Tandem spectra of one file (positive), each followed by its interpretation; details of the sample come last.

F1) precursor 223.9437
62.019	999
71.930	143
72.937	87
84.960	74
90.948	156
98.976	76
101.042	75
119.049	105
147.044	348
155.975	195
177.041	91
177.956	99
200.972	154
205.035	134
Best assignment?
Reads as inorganic or metal-containing ion. A better scan would help confirm this. (p = 0.78). RT = 87 s

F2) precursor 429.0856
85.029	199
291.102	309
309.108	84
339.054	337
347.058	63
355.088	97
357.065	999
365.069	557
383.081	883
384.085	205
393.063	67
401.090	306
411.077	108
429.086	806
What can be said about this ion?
Neutral losses: CO to 401.090, CH2O2 to 383.081, CH2O2 + H2O to 365.069. Small ions: 85.029 C4H5O2+. RT = 116 s

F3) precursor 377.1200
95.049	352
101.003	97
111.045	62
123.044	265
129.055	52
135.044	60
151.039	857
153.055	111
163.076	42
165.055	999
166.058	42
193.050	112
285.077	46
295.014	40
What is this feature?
Formula candidates: C14H21N2O10+ (84% of fragment height). Small ions: 153.055 C8H9O3+, 129.055 C6H9O3+, 123.044 C7H7O2+, 111.045 C6H7O2+, 95.049 C6H7O+. RT = 93 s

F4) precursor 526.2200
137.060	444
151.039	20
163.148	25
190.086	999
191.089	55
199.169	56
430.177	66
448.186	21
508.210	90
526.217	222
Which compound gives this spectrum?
Formula candidates: C27H32N3O8+ (93% of fragment height). RT = 93 s

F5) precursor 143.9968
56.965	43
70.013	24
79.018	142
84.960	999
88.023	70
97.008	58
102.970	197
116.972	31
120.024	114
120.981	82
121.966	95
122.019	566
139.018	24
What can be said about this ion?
Reads as inorganic or metal-containing ion. A better scan would help confirm this. (p = 0.78). RT = 110 s

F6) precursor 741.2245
71.050	354	C4H7O+
85.029	535	C4H5O2+
129.055	109	C6H9O3+
271.061	88	C15H11O5+
283.060	999	C16H11O5+
313.070	952	C17H13O6+
323.092	100	C19H15O5+
337.071	439	C19H13O6+
349.072	61	C20H13O6+
367.082	366	C20H15O7+
379.082	229	C21H15O7+
397.093	263	C21H17O8+
415.102	333	C21H19O9+
433.113	410	C21H21O10+
What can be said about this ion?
[M+H]+ of C33H40O19; a weak lead is 7-O-[alpha-rhamnosyl-(1->2)-glucosyl]isovitexin, CC1OC(OC2C(Oc3cc4oc(-c5ccc(O)cc5)cc(=O)c4c(O)c3C3OC(CO)C(O)C(O)C3O)OC(CO)C(O)C2O)C(O)C(O)C1O or something close to it. Likely class: Flavonoids. (p = 0.53). RT = 88 s.
Structure candidates for C33H40O19 [M+H]+, most likely first: 7-O-[alpha-rhamnosyl-(1->2)-glucosyl]isovitexin, CC1OC(OC2C(Oc3cc4oc(-c5ccc(O)cc5)cc(=O)c4c(O)c3C3OC(CO)C(O)C(O)C3O)OC(CO)C(O)C2O)C(O)C(O)C1O 0.21 | CC1OC(OCC2OC(Oc3cc4oc(-c5ccc(O)cc5)cc(=O)c4c(O)c3C3OC(CO)C(O)C(O)C3O)C(O)C(O)C2O)C(O)C(O)C1O 0.04 | none of these 0.75

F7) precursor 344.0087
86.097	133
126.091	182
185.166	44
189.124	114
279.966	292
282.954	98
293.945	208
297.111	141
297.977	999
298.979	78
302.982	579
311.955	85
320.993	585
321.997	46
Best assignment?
Small ions: 126.091 C7H12NO+, 86.097 C5H12N+. RT = 84 s

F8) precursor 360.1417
85.028	58	C4H5O2+
111.044	147	C6H7O2+
162.091	104	C10H12NO+
163.148	54	C12H19+
165.055	63	C9H9O3+
171.063	563	C6H12NaO4+
187.075	57	C12H11O2+
190.086	426	C11H12NO2+
206.929	57
212.068	363	C11H11NNaO2+
243.062	104	C12H12NaO4+
281.060	65
283.055	283
360.144	999	C17H23NNaO6+ precursor
What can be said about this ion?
Ion formula probably C17H23NNaO6+. Another ion of the same compound would help confirm this. (p = 0.53). RT = 94 s

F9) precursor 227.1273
61.011	363
85.065	999	C5H9O+
90.977	252
131.086	503	C10H11+
145.102	204	C11H13+
149.096	498	C10H13O+
163.940	363
164.104	211
167.107	311	C10H15O2+
176.971	199
191.107	579	C12H15O2+
204.965	537
209.117	455	C12H17O3+
227.128	228	C12H19O4+ precursor
Identity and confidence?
Ion C12H19O4+, likely [M+H]+ of C12H18O4; structure open. (p = 0.82). RT = 83 s.
Structure candidates for C12H18O4 [M+H]+, most likely first: 12-hydroxyjasmonic acid, O=C(O)CC1CCC(=O)C1CC=CCCO 0.13 | 5-[2-(5-acetyloxolan-2-yl)ethyl]oxolan-2-one, CC(=O)C1CCC(CCC2CCC(=O)O2)O1 0.03 | none of these 0.84

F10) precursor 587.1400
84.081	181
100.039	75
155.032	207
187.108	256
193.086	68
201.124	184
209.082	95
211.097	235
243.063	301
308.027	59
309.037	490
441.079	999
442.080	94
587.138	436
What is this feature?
Small ions: 100.039 C4H6NO2+, 84.081 C5H10N+. RT = 87 s

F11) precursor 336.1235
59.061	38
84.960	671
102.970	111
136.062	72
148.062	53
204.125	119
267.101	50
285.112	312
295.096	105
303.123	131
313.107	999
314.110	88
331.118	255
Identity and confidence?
Likely calcium adduct ion: CaC14H22N3O4+. (p = 0.66). RT = 99 s

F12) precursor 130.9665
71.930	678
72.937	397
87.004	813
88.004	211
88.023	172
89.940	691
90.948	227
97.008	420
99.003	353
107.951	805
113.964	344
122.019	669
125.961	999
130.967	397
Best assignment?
Likely iron adduct ion: FeC2H5NO2+. (p = 0.97). RT = 85 s

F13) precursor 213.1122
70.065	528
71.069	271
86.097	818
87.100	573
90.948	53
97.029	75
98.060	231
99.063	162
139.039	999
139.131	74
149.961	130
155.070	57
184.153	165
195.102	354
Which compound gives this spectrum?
Neutral losses: H2O to 195.102. Small ions: 139.039 C7H7O3+, 97.029 C5H5O2+, 70.065 C4H8N+. RT = 99 s

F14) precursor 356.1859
58.066	735	C3H8N+
144.081	37	C10H10N+
237.091	130	C16H13O2+
248.083	43
265.086	26
279.101	107	C18H15O3+
280.109	85	C18H16O3+•
281.080	26
296.104	332	C18H16O4+•
297.107	36
311.127	791	C19H19O4+
312.131	88
313.143	74	C19H21O4+
356.186	999	C21H26NO4+ precursor
Best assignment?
[M]+ of C21H26NO4; a weak lead is Menisperine, COc1ccc2c(c1O)-c1c(OC)c(OC)cc3c1C(C2)[N+](C)(C)CC3 or something close to it. (p = 0.60). RT = 114 s

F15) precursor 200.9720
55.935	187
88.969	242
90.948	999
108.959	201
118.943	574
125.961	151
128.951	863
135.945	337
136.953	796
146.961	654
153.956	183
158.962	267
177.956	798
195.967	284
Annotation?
Reads as inorganic or metal-containing ion. (p = 0.80). RT = 98 s

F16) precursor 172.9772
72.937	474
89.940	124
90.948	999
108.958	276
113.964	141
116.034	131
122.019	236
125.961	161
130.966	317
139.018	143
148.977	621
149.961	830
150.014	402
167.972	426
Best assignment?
Reads as inorganic or metal-containing ion. (p = 0.80). RT = 92 s

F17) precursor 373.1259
70.065	17
84.960	24
86.097	38
116.071	35
153.055	65	C8H9O3+
162.973	23
177.054	154	C10H9O3+
180.984	68
195.066	141	C10H11O4+
227.032	717	C11H8NaO4+
228.034	32
310.211	19
313.328	18
373.126	999	C18H22NaO7+ precursor
What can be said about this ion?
Ion formula probably C18H22NaO7+. (p = 0.63). RT = 85 s

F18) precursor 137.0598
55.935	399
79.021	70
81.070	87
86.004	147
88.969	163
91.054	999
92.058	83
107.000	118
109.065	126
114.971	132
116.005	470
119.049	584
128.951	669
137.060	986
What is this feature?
Ion formula probably C8H9O2+. May be an in-source fragment. RT = 84 s

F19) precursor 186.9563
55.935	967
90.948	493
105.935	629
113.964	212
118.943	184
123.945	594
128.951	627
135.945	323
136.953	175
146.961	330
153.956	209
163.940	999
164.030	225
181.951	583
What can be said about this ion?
Reads as inorganic or metal-containing ion. (p = 0.80). RT = 115 s

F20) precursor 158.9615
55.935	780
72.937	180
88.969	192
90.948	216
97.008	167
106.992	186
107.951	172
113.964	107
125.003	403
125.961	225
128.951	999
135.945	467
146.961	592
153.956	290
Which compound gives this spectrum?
Reads as inorganic or metal-containing ion. (p = 0.80). RT = 113 s

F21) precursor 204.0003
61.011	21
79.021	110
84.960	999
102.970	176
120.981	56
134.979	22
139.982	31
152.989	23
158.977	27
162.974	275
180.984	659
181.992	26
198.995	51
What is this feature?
Reads as inorganic or metal-containing ion. (p = 0.80). RT = 84 s

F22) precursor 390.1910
149.023	201	C8H5O3+
190.086	999	C11H12NO2+
191.090	105
263.107	72	C18H15O2+
281.117	87	C18H17O3+
283.096	571
284.099	69
291.101	163	C19H15O3+
299.127	30
309.112	660	C19H17O4+
310.116	80
327.123	242	C19H19O5+
345.133	157	C19H21O6+
What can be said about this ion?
Ion formula probably C21H28NO6+. (p = 0.86). RT = 114 s

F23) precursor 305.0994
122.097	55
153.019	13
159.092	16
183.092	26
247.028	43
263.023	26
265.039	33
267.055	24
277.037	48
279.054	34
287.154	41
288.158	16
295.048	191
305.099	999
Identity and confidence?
Small ions: 159.092 C10H11N2+, 122.097 C8H12N+. RT = 89 s

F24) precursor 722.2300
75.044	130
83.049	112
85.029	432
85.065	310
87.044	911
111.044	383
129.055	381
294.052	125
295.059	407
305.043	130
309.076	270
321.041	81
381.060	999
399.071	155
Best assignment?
Formula candidates: C33H40NO17+ (85% of fragment height). If right, neutral C33H36O17, [M+NH4]+. If C33H40NO17+: peaks explained: 399.071 C20H15O9+, 381.060 C20H13O8+, 309.076 C18H13O5+, 295.059 C17H11O5+, 129.055 C6H9O3+, 111.044 C6H7O2+, 87.044 C4H7O2+, 85.065 C5H9O+, 85.029 C4H5O2+, 83.049 C5H7O+, 75.044 C3H7O2+. RT = 104 s

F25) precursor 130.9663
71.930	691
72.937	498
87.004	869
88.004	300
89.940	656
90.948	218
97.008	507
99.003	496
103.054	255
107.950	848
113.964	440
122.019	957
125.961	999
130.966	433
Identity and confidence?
Likely iron adduct ion: FeC2H5NO2+. (p = 0.97). RT = 112 s

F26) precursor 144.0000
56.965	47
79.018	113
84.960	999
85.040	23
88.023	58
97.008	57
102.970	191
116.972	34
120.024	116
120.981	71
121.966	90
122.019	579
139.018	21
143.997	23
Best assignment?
Reads as inorganic or metal-containing ion. (p = 0.80). RT = 89 s

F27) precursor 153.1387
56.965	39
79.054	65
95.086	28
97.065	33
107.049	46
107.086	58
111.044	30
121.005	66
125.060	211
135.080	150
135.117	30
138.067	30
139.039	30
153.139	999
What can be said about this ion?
Ion formula probably C9H17N2+. RT = 82 s

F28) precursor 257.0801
65.039	43	C5H5+
93.034	339	C6H5O+
109.065	84	C7H9O+
119.049	46	C8H7O+
121.028	129	C7H5O2+
125.060	343	C7H9O2+
137.023	826	C7H5O3+
147.044	410	C9H7O2+
153.055	573	C8H9O3+
165.055	105	C9H9O3+
197.081	175
211.076	71	C14H11O2+
239.070	84	C15H11O3+
257.081	999	C15H13O4+ precursor
Which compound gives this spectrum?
Ion formula probably C15H13O4+. A better scan would help confirm this. (p = 0.86). RT = 103 s

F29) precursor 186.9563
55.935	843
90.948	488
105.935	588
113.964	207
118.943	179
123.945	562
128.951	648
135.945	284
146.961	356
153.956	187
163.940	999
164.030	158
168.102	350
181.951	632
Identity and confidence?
Reads as inorganic or metal-containing ion. (p = 0.80). RT = 82 s

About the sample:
Instrument: Q-Exactive plus
Study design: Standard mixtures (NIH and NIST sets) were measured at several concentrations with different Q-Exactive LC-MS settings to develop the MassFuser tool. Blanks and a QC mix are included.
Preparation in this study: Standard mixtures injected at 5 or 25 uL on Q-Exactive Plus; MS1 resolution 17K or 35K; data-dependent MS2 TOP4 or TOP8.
Dose: concentration level 1
Material: NIH standard mixture
Run type: standard
Method: MS1 resolution 17K, TOP4
Data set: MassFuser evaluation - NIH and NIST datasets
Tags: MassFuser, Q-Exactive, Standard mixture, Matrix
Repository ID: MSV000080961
